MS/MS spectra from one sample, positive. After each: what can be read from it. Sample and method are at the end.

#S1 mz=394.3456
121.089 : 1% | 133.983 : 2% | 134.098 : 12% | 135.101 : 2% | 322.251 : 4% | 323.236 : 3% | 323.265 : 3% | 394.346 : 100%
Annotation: Likely formula C28H43N ([M+H]+, ion C28H44N+). RT = 523 s.
Peaks:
- 134.098: C9H12N+
- 322.251: C23H32N+ loss of C5H12
- 394.346: C28H44N+ (precursor)
Ranked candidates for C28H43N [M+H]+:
- 0.30 DODPA, CC(C)(C)CC(C)(C)c1ccc(Nc2ccc(C(C)(C)CC(C)(C)C)cc2)cc1
- 0.12 CCCCCC(C)(C)c1ccc(Nc2ccc(C(C)(C)CCCCC)cc2)cc1
- 0.05 CCC(C)(C)C(C)(C)c1ccc(Nc2ccc(C(C)(C)C(C)(C)CC)cc2)cc1
- 0.53 not listed

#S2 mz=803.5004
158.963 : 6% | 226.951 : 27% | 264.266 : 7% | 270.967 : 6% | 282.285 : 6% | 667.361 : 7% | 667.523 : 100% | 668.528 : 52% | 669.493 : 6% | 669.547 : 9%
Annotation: Best ion formula, uncertain: C42H78KNaO8P+. Another ion of the same compound would help confirm this. RT = 613 s.
Peaks:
- 226.951: C6H5KO5P+
- 669.493: C40H70KO5+ loss of C2H8NaO3P

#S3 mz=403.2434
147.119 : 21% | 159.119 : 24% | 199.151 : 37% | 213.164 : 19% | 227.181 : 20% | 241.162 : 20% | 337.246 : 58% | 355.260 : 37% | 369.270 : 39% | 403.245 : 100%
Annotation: Formula: undetermined. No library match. RT = 365 s

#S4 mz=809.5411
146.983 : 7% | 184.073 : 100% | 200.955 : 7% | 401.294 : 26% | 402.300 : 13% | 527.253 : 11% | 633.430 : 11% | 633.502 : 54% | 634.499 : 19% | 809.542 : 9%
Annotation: Likely formula C44H74NO9P ([M+NH4]+, ion C44H78N2O9P+). RT = 504 s.
Peaks:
- 146.983: C4H4O4P+
- 184.073: C5H15NO4P+
- 402.300: C25H40NO3+
- 527.253: C25H40N2O8P+
- 634.499: C38H69NO4P+ loss of C6H9NO5
- 809.542: C44H78N2O9P+ (precursor)

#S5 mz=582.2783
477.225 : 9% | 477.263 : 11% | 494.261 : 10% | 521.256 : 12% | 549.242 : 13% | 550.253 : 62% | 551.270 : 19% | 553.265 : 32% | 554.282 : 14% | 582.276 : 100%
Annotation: Composition C34H37N4O5+; not identified further. The selected precursor is its M+1 isotope peak. RT = 469 s

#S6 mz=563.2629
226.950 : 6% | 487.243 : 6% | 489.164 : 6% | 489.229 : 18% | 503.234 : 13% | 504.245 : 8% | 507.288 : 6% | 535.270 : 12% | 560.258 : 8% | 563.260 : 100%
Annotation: Mass differences fit CO to 535.270. Formula: undetermined. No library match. RT = 509 s

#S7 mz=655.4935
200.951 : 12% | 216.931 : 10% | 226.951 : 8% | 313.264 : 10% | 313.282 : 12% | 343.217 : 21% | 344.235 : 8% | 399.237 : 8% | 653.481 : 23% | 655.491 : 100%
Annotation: Best ion formula, uncertain: C39H68NaO6+. This scan alone may not settle the call. RT = 538 s

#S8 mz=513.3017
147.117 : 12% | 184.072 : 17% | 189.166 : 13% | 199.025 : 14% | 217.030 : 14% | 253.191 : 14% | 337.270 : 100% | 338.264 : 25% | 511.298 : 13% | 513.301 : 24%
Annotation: Likely formula C25H46O9 ([M+Na]+, ion C25H46NaO9+). This scan alone may not settle the call. RT = 369 s.
Peaks:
- 147.117: C11H15+
- 199.025: C8H7O6+
- 337.270: C19H38NaO3+ loss of C6H8O6

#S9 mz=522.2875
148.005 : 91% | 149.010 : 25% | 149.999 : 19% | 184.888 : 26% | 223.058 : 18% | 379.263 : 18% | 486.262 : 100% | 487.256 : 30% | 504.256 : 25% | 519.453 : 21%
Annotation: Tentatively Taurochenodeoxycholic acid, CC(CCC(=O)NCCS(=O)(=O)O)C1CCC2C3C(O)CC4CC(O)CCC4(C)C3CCC12C or a related isomer (C26H45NO6S, [M+Na]+). RT = 542 s.
Peaks:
- 149.999: C5H5NNaOS+

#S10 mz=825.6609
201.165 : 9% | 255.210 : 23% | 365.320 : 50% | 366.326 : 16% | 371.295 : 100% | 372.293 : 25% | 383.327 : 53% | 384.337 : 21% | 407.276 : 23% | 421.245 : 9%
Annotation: Formula: undetermined. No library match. RT = 389 s

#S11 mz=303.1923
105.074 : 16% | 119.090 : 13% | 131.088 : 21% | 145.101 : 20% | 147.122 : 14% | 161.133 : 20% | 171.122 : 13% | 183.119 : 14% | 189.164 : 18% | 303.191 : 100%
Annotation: By mass alone: 161.133 C12H17+. Candidate ion formulas, none certain: C15H31N2S2+, score 0.09. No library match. RT = 414 s

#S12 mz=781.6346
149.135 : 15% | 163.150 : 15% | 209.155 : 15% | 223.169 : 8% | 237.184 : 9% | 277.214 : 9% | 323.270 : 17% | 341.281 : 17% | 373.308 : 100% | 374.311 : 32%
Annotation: By mass alone: 163.150 C12H19+. Formula: undetermined. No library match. RT = 445 s

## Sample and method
Source given for the study: animalia
Instrument: maXis
Preparation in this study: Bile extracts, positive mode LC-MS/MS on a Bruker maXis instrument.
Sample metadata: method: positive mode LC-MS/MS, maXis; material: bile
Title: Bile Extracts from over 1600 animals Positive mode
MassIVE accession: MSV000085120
